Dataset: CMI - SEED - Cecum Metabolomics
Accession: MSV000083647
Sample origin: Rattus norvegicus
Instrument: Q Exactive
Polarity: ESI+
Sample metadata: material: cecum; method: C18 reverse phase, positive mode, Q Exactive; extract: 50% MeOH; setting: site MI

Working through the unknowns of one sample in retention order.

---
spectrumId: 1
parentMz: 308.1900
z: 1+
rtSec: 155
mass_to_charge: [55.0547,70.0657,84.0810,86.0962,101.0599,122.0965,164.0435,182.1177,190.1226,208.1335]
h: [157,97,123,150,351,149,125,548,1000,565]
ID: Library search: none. Formula: undetermined. Fragments with one fitting formula: 122.0965 C8H12N+, 101.0599 C5H9O2+, 86.0962 C5H12N+, 84.0810 C5H10N+, 70.0657 C4H8N+, 55.0547 C4H7+.

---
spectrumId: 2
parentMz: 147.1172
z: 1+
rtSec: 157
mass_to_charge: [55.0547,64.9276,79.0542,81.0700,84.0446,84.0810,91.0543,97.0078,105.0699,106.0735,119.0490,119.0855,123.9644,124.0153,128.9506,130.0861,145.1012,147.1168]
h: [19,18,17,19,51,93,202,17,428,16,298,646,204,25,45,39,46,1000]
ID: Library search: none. Formula: undetermined. Precursor loses C2H4 to 119.0855, C3H6 to 105.0699, C4H8 to 91.0543. Fragments with one fitting formula: 145.1012 C11H13+, 119.0855 C9H11+, 105.0699 C8H9+, 91.0543 C7H7+.

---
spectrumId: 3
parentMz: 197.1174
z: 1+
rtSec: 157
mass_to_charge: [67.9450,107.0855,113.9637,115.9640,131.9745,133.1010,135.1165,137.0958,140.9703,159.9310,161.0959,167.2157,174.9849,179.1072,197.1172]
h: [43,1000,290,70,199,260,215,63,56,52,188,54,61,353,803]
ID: [M+H]+ of C11H16O3, probably Loliolide, CC1(C)CC(O)CC2(C)OC(=O)C=C12. Class: Benzofurans.
Fragment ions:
107.0855 C8H11+ loss of C3H6O3
133.1010 C10H13+ loss of CH2O2 + H2O
135.1165 C10H15+ loss of CH2O3
137.0958 C9H13O+ loss of C2H4O2
161.0959 C11H13O+ loss of 2 H2O
179.1072 C11H15O2+ loss of H2O
197.1172 C11H17O3+ precursor
Ranked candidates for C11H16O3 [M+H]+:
Loliolide, CC1(C)CC(O)CC2(C)OC(=O)C=C12 88%
other 12%

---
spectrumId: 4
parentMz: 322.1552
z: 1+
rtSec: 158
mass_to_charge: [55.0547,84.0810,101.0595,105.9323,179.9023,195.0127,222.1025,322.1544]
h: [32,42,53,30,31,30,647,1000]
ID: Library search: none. Candidate ion formulas, none certain: C19H20N3O2+ (73% of fragment height). The first would be C19H19N3O2 as [M+H]+. Assuming C19H20N3O2+: peaks explained: 222.1025 C14H12N3+, 101.0595 C5H9O2+, 84.0810 C5H10N+, 55.0547 C4H7+.

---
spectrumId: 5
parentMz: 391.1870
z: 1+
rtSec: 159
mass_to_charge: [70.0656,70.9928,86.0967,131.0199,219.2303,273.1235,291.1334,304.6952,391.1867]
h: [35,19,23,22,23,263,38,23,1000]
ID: Ion formula probably C20H27N2O6+. A better scan would help confirm this.
Fragment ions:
70.0656 C4H8N+
86.0967 C5H12N+
273.1235 C15H17N2O3+
291.1334 C15H19N2O4+
391.1867 C20H27N2O6+ precursor

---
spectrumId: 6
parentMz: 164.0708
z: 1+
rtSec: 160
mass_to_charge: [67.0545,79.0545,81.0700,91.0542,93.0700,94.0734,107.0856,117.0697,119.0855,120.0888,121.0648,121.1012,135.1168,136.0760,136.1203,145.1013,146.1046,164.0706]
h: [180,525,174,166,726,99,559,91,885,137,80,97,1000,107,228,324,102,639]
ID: Ion formula probably C9H10NO2+. Another ion of the same compound would help confirm this.

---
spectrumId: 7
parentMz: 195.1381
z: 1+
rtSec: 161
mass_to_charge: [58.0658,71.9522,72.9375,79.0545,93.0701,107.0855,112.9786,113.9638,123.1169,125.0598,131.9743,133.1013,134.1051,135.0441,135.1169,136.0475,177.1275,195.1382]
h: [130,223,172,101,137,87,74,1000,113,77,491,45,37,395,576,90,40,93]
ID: Ion C12H19O2+, likely [M+H]+ of C12H18O2; structure open. Much of the strong signal is not assigned to this ion.

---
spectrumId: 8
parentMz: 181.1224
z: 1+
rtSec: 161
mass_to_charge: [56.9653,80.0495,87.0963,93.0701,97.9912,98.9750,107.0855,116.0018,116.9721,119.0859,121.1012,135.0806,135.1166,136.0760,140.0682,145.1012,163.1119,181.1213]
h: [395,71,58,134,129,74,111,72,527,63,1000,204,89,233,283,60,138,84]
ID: Ion C11H17O2+, likely [M+H]+ of C11H16O2; structure open.
Fragment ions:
93.0701 C7H9+ loss of C4H8O2
107.0855 C8H11+ loss of C3H6O2
119.0859 C9H11+ loss of C2H6O2
121.1012 C9H13+ loss of C2H4O2
135.0806 C9H11O+ loss of C2H6O
135.1166 C10H15+ loss of CH2O2
145.1012 C11H13+ loss of 2 H2O
163.1119 C11H15O+ loss of H2O
181.1213 C11H17O2+ precursor
Ranked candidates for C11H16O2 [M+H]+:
Dihydroactinidiolide, CC1(C)CCCC2(C)OC(=O)C=C12 29%
5,6,7a-trimethyl-3,3a,4,7-tetrahydro-1-benzofuran-2-one, CC1=C(C)CC2(C)OC(=O)CC2C1 8%
O=C1CC2CCCC3CCCC32O1 5%
6,6,8-trimethyl-2-oxabicyclo[3.3.1]non-7-en-3-one, CC1=CC(C)(C)C2CC(=O)OC1C2 4%
7-oxatricyclo[4.3.3.01,6]dodecan-8-one, O=C1CC23CCCCC2(CCC3)O1 3%
other 51%

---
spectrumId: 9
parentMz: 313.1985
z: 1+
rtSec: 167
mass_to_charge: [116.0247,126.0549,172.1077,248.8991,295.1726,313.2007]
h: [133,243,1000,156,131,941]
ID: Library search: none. Candidate ion formulas, none certain: C13H25N6O3+ (71% of fragment height). Fragments with one fitting formula: 172.1077 C7H14N3O2+.

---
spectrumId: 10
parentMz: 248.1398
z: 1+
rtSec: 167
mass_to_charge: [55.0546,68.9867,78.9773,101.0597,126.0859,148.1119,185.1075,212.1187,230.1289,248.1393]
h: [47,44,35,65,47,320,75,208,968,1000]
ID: Ion C13H18N3O2+, likely [M+H]+ of C13H17N3O2; structure open.
Fragment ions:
55.0546 C4H7+
101.0597 C5H9O2+
148.1119 C10H14N+
185.1075 C12H13N2+ loss of CH5NO2
212.1187 C13H14N3+ loss of 2 H2O
230.1289 C13H16N3O+ loss of H2O
248.1393 C13H18N3O2+ precursor
Ranked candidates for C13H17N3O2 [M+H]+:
OC12ONC(c3ccccn3)C1N1CCC2CC1 6%
5-[(3-cyano-4,6-dimethyl-2-pyridinyl)amino]pentanoic acid, Cc1cc(C)c(C#N)c(NCCCCC(=O)O)n1 4%
other 90%

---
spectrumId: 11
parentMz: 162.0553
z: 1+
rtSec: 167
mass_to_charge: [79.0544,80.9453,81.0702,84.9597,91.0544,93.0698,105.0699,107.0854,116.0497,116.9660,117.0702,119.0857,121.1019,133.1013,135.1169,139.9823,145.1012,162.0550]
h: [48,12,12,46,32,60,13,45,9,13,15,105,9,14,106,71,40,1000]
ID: Ion formula probably C9H8NO2+.

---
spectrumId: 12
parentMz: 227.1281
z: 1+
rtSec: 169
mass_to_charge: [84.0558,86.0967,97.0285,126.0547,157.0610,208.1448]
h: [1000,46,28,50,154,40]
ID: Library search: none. Formula: undetermined. Fragments with one fitting formula: 157.0610 C6H9N2O3+, 84.0558 C3H6N3+.

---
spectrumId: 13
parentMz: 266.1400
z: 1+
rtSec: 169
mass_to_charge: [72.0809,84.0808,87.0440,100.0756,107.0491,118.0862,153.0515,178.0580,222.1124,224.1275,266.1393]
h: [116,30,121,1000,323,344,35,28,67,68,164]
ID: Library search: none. Formula: undetermined. Fragments with one fitting formula: 118.0862 C5H12NO2+, 107.0491 C7H7O+, 100.0756 C5H10NO+, 87.0440 C4H7O2+, 72.0809 C4H10N+.

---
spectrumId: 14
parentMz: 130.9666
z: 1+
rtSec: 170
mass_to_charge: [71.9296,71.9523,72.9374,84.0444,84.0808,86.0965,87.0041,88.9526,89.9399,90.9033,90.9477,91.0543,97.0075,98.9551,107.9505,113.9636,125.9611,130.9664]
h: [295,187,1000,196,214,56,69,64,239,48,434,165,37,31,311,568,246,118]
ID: Reads as inorganic or metal-containing ion.

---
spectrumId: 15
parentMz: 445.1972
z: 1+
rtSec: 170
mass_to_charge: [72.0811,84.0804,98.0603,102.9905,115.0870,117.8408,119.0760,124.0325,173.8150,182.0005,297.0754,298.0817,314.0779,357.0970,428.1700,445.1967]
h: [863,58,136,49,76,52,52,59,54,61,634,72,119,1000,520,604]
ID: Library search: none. Candidate ion formulas, none certain: C23H29N2O7+ (77% of fragment height). Assuming C23H29N2O7+: fragment formulas: 428.1700 C23H26NO7+, 357.0970 C19H17O7+, 297.0754 C17H13O5+, 115.0870 C5H11N2O+, 98.0603 C5H8NO+, 84.0804 C5H10N+, 72.0811 C4H10N+. Precursor loses NH3 to 428.1700.

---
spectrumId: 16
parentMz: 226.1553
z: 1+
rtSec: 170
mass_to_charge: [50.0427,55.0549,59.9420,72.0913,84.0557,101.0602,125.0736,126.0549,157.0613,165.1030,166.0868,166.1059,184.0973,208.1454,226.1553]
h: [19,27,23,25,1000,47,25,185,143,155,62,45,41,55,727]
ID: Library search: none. Candidate ion formulas, none certain: C11H20N3O2+ (46% of fragment height). The first would be C11H19N3O2 as [M+H]+. Assuming C11H20N3O2+: assigned ions: 208.1454 C11H18N3O+, 166.0868 C9H12NO2+, 165.1030 C9H13N2O+, 126.0549 C6H8NO2+, 101.0602 C5H9O2+, 84.0557 C3H6N3+.

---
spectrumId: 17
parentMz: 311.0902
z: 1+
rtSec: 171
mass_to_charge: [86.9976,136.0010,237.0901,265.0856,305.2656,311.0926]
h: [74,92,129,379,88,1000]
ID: Composition C18H15O5+; not identified further. A better scan would help confirm this.
Fragment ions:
237.0901 C16H13O2+ loss of C2H2O3
265.0856 C17H13O3+ loss of CH2O2
311.0926 C18H15O5+ precursor

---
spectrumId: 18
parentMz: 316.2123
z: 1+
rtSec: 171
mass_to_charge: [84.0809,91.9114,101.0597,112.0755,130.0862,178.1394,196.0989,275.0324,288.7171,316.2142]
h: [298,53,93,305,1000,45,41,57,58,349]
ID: Ion C16H30NO5+, likely [M+H]+ of C16H29NO5; structure open.
Fragment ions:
84.0809 C5H10N+
101.0597 C5H9O2+
112.0755 C6H10NO+
130.0862 C6H12NO2+
316.2142 C16H30NO5+ precursor

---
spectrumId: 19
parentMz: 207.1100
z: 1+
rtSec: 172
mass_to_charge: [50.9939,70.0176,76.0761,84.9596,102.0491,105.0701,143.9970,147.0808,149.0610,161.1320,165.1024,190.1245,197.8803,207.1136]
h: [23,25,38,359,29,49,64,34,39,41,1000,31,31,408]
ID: Ion C11H15N2O2+, likely [M+H]+ of C11H14N2O2; structure open.
Fragment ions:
105.0701 C8H9+
165.1024 C9H13N2O+ loss of C2H2O
207.1136 C11H15N2O2+ precursor

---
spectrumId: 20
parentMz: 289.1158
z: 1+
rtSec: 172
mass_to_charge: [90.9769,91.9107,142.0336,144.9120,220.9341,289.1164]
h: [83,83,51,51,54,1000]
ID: Composition C13H18N2NaO4+; not identified further. Another ion of the same compound would help confirm this.

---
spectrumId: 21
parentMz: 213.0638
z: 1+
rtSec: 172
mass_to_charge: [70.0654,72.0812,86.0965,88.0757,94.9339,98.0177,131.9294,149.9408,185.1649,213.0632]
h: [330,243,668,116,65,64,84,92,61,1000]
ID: Ion formula probably C10H10N2NaO2+. Another ion of the same compound would help confirm this.

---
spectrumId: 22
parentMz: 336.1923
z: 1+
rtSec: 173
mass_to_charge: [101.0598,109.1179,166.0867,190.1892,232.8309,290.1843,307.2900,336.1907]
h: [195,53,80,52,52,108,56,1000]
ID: Ion formula probably C17H26N3O4+. A better scan would help confirm this.

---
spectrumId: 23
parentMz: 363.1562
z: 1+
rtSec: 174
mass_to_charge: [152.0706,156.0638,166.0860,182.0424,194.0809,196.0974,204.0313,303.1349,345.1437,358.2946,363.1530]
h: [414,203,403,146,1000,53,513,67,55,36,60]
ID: Ion formula probably C18H23N2O6+.
Fragment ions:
152.0706 C8H10NO2+
166.0860 C9H12NO2+
194.0809 C10H12NO3+
196.0974 C10H14NO3+
303.1349 C16H19N2O4+ loss of C2H4O2
345.1437 C18H21N2O5+ loss of H2O
363.1530 C18H23N2O6+ precursor

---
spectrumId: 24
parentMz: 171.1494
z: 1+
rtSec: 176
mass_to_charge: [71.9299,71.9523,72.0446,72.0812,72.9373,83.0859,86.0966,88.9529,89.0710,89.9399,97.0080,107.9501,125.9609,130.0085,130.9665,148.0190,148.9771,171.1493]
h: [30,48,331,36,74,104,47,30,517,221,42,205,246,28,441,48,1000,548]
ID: Ion formula probably C9H19N2O+. Much of the strong signal is not assigned to this ion.

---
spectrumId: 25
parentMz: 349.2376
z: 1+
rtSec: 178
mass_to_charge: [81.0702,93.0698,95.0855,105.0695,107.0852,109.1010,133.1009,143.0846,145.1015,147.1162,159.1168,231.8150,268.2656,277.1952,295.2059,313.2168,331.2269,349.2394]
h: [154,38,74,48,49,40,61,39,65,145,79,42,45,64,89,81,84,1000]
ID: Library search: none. Formula: undetermined. Precursor loses H2O to 331.2269, 2 H2O to 313.2168, 3 H2O to 295.2059. Fragments with one fitting formula: 159.1168 C12H15+, 145.1015 C11H13+, 133.1009 C10H13+, 109.1010 C8H13+, 107.0852 C8H11+, 105.0695 C8H9+, 95.0855 C7H11+, 93.0698 C7H9+, 81.0702 C6H9+.
